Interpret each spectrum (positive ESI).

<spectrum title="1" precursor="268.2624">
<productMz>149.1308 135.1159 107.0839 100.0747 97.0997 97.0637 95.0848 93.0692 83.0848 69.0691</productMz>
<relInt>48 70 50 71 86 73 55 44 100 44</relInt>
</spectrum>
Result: Ion C17H34NO+, likely [M+H]+ of C17H33NO; structure open. It comes off at 7.7 min.
Assigned peaks: 69.0691 C5H9+ (loss of C12H25NO) | 83.0848 C6H11+ (loss of C11H23NO) | 93.0692 C7H9+ (loss of C10H25NO) | 95.0848 C7H11+ (loss of C10H23NO) | 100.0747 C5H10NO+ (loss of C12H24) | 135.1159 C10H15+ (loss of C7H19NO)

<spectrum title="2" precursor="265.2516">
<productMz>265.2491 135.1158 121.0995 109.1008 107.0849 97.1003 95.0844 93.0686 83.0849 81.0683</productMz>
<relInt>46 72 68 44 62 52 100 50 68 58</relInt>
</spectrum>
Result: Best ion formula, uncertain: C18H33O+. This ion alone may not settle the call. It comes off at 8.0 min.

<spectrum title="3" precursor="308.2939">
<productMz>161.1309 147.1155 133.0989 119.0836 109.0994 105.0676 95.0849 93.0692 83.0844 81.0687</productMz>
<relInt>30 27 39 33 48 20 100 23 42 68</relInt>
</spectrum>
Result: Small ions: 95.0849 C7H11+, 93.0692 C7H9+. No formula scored well. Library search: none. It comes off at 8.2 min.

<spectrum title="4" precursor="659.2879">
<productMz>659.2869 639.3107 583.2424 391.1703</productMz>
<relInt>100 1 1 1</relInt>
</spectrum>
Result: Best ion formula, uncertain: C33H50NaO8P2+. It comes off at 8.2 min.

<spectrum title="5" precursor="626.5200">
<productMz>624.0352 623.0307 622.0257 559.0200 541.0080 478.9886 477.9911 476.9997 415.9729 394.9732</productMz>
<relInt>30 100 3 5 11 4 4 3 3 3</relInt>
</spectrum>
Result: Best ion formula, uncertain: C33H72NO9+. Some main peaks are unassigned, so the spectrum may be mixed. It comes off at 9.1 min.

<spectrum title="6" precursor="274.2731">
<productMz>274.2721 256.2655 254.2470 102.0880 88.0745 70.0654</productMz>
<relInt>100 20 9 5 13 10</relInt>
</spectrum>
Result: The ion is C16H36NO2+. A better scan would help confirm this. It comes off at 10.5 min.

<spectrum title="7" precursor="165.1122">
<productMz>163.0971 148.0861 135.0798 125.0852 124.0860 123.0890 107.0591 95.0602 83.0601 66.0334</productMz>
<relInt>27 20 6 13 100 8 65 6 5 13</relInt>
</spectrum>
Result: Precursor loses NH3 to 148.0861. Small ions: 95.0602 C5H7N2+, 83.0601 C4H7N2+, 66.0334 C4H4N+. No formula scored well. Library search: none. It comes off at 12.2 min.

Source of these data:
Source given for the study: Marine Sediment
Mass spectrometer: impact
Sample metadata: extract: 50% methanol; method: C18 RP-UHPLC, positive mode, Bruker maXis Impact; material: marine reef sediment
Project: SEED Sediment Samples Dec 2018
Keywords: Marine Sediment, Reef, Soil
MassIVE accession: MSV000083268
